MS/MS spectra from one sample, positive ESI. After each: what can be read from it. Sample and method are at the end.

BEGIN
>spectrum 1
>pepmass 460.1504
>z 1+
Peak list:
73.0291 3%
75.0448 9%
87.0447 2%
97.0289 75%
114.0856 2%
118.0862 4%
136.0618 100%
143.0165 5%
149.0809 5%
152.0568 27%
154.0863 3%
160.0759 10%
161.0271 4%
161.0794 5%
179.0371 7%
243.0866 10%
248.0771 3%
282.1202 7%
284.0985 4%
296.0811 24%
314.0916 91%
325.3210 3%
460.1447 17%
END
Tentative composition C17H26N5O8S+. (p = 0.70). It comes off at 1.9 min.
Peak assignments: 314.0916 C11H16N5O4S+ loss of C6H10O4 | 282.1202 C11H16N5O4+ loss of C6H10O4S | 243.0866 C11H15O6+ | 179.0371 C6H11O4S+ | 161.0271 C6H9O3S+ | 160.0759 C10H10NO+ | 152.0568 C5H6N5O+ | 149.0809 C6H13O4+ | 143.0165 C6H7O2S+ | 136.0618 C5H6N5+ | 97.0289 C5H5O2+ | 75.0448 C3H7O2+

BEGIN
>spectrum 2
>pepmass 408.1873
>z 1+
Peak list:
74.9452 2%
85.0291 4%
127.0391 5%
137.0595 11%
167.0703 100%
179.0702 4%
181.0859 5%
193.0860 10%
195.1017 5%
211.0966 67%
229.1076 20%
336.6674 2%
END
[M+NH4]+ of C17H26O10; a weak lead is COc1cc(CC(O)CO)cc(OC)c1OC1OC(CO)C(O)C(O)C1O or something close to it. (p = 0.52). It comes off at 2.1 min.
Peak assignments: 229.1076 C11H17O5+ loss of C6H13NO5 | 211.0966 C11H15O4+ loss of C6H15NO6 | 195.1017 C11H15O3+ | 193.0860 C11H13O3+ | 181.0859 C10H13O3+ | 167.0703 C9H11O3+ | 137.0595 C8H9O2+ | 127.0391 C6H7O3+
Chance of each structure for C17H26O10 [M+NH4]+: COc1cc(CC(O)CO)cc(OC)c1OC1OC(CO)C(O)C(O)C1O: 0.32 | Todatriol glucoside, COc1cc(CC(O)COC2OC(CO)C(O)C(O)C2O)cc(O)c1OC: 0.10 | COc1cc(CC(O)COC2OC(CO)C(O)C(O)C2O)cc(OC)c1O: 0.06 | other: 0.52

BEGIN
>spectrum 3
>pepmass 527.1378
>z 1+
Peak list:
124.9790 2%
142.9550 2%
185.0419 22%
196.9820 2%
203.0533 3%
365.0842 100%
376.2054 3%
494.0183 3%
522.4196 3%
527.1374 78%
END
Likely formula C21H28O14 ([M+Na]+, ion C21H28NaO14+). (p = 0.72). It comes off at 3.0 min.
Peak assignments: 527.1374 precursor | 365.0842 C15H18NaO9+ loss of C6H10O5 | 185.0419 C6H10NaO5+

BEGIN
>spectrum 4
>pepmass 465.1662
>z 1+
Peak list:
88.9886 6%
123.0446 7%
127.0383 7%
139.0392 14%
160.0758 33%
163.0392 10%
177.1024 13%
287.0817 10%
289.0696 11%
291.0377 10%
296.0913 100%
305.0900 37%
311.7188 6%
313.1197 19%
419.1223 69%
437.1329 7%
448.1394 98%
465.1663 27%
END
Tentative composition C25H25N2O7+. (p = 0.79). It comes off at 3.6 min.
Peak assignments: 465.1663 precursor | 448.1394 C25H22NO7+ loss of NH3 | 313.1197 C17H17N2O4+ loss of C8H8O3 | 305.0900 C15H15NO6+• | 296.0913 C17H14NO4+ loss of C8H11NO3 | 291.0377 C13H9NO7+• | 287.0817 C18H11N2O2+ loss of C7H14O5 | 177.1024 C10H13N2O+ | 163.0392 C9H7O3+ | 160.0758 C10H10NO+ | 139.0392 C7H7O3+ | 127.0383 C6H7O3+ | 123.0446 C7H7O2+

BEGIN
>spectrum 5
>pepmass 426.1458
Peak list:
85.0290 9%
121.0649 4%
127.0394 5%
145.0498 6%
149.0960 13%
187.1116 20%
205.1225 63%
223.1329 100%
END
Tentative composition C18H26NaO10+. What was isolated is the M+1 isotope of that ion. (p = 0.61). It comes off at 3.8 min.

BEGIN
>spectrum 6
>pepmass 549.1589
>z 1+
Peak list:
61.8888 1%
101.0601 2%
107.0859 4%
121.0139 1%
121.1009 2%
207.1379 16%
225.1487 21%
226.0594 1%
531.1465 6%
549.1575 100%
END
Small ions: 121.1009 C9H13+, 107.0859 C8H11+, 101.0601 C5H9O2+. It comes off at 4.1 min.

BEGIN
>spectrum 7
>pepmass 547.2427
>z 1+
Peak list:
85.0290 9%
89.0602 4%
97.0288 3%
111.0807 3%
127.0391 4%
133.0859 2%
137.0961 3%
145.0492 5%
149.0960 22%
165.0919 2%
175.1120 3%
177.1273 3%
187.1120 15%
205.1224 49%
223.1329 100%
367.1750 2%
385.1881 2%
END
Tentative composition C31H35N2O7+. Another ion of the same compound would help confirm this. (p = 0.51). It comes off at 4.2 min.
Peak assignments: 223.1329 C13H19O3+ | 205.1224 C13H17O2+ | 187.1120 C13H15O+ | 149.0960 C10H13O+ | 145.0492 C6H9O4+ | 85.0290 C4H5O2+

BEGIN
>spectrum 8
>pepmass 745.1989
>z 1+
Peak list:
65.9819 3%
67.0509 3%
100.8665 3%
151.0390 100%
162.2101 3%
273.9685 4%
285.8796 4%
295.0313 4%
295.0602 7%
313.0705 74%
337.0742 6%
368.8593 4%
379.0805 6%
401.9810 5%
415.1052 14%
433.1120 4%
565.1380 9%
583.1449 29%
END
Likely formula C35H36O18 ([M+H]+, ion C35H37O18+). (p = 0.77). It comes off at 4.7 min.
Peak assignments: 583.1449 C29H27O13+ loss of C6H10O5 | 433.1120 C21H21O10+ | 379.0805 C21H15O7+ | 313.0705 C17H13O6+ | 295.0602 C17H11O5+ | 151.0390 C8H7O3+

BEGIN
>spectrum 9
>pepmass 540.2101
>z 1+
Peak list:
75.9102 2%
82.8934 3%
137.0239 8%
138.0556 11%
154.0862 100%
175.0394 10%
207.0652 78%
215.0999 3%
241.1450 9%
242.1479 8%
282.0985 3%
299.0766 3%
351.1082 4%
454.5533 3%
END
Small ions: 154.0862 C8H12NO2+, 138.0556 C7H8NO2+. It comes off at 4.9 min.

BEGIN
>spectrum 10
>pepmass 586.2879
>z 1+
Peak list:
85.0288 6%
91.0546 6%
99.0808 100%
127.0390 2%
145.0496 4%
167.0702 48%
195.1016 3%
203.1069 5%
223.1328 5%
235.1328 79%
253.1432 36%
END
Likely formula C28H40O12 ([M+NH4]+, ion C28H44NO12+). This scan alone may not settle the call. (p = 0.79). It comes off at 5.0 min.
Peak assignments: 253.1432 C14H21O4+ | 235.1328 C14H19O3+ | 223.1328 C13H19O3+ | 203.1069 C13H15O2+ | 167.0702 C9H11O3+ | 145.0496 C6H9O4+ | 99.0808 C6H11O+ | 91.0546 C7H7+ | 85.0288 C4H5O2+

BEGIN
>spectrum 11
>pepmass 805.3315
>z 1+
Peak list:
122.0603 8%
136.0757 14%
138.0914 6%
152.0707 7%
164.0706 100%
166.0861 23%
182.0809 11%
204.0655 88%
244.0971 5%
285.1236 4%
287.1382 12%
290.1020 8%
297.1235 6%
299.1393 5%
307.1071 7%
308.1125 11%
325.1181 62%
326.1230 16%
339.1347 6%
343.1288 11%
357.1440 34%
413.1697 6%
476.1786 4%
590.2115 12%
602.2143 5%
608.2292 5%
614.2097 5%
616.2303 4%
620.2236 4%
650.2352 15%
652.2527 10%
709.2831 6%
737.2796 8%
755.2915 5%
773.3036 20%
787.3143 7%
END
Neutral losses: CH4O to 773.3036. Small ions: 152.0707 C8H10NO2+, 138.0914 C8H12NO+, 136.0757 C8H10NO+, 122.0603 C7H8NO+. It comes off at 5.0 min.

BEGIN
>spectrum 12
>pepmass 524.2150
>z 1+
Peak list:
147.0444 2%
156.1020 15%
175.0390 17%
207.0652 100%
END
Small ions: 156.1020 C8H14NO2+. It comes off at 5.1 min.

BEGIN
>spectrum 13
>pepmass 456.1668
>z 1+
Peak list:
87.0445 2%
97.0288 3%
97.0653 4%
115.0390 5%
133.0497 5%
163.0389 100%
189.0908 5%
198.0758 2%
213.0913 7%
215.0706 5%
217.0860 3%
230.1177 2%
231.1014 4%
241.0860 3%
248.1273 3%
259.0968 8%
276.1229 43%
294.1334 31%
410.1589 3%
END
Tentative composition C24H26NO8+. (p = 0.73). It comes off at 5.2 min.
Peak assignments: 294.1334 C15H20NO5+ loss of C9H6O3 | 276.1229 C15H18NO4+ loss of C9H8O4 | 259.0968 C15H15O4+ loss of C9H11NO4 | 215.0706 C13H11O3+ | 213.0913 C14H13O2+ | 189.0908 C12H13O2+ | 163.0389 C9H7O3+ | 133.0497 C5H9O4+ | 115.0390 C5H7O3+

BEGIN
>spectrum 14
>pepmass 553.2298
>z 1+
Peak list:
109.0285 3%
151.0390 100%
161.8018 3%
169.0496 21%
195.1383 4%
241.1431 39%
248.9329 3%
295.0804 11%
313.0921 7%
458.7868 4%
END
Likely formula C27H36O12 ([M+H]+, ion C27H37O12+). (p = 0.73). It comes off at 5.2 min.
Peak assignments: 313.0921 C14H17O8+ | 241.1431 C13H21O4+ | 195.1383 C12H19O2+ | 169.0496 C8H9O4+ | 151.0390 C8H7O3+

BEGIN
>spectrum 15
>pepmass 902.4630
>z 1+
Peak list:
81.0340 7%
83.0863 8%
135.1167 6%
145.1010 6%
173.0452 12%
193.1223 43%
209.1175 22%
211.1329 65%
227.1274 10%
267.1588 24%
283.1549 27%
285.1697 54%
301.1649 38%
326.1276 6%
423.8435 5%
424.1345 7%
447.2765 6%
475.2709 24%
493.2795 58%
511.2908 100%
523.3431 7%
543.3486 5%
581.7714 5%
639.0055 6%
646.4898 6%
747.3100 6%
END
Small ions: 145.1010 C11H13+, 135.1167 C10H15+, 81.0340 C5H5O+. It comes off at 5.2 min.

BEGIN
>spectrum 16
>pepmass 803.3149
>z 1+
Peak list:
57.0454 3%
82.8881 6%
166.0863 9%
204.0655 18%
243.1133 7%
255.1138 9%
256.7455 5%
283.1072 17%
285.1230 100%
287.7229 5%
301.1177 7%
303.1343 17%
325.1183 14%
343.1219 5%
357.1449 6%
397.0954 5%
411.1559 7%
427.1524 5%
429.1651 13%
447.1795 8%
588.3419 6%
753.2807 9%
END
Tentative composition C41H47N4O13+. This scan alone may not settle the call. (p = 0.72). It comes off at 5.5 min.
Peak assignments: 411.1559 C22H23N2O6+ | 357.1449 C19H21N2O5+ | 325.1183 C18H17N2O4+ | 303.1343 C16H19N2O4+ | 301.1177 C16H17N2O4+ | 285.1230 C16H17N2O3+ | 283.1072 C16H15N2O3+ | 255.1138 C15H15N2O2+ | 243.1133 C14H15N2O2+ | 204.0655 C11H10NO3+ | 166.0863 C9H12NO2+

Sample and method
Organism: Theobroma cacao
Instrument: Orbitrap Fusion
Material: leaf
Setting: botanical garden, adult live plants
Project: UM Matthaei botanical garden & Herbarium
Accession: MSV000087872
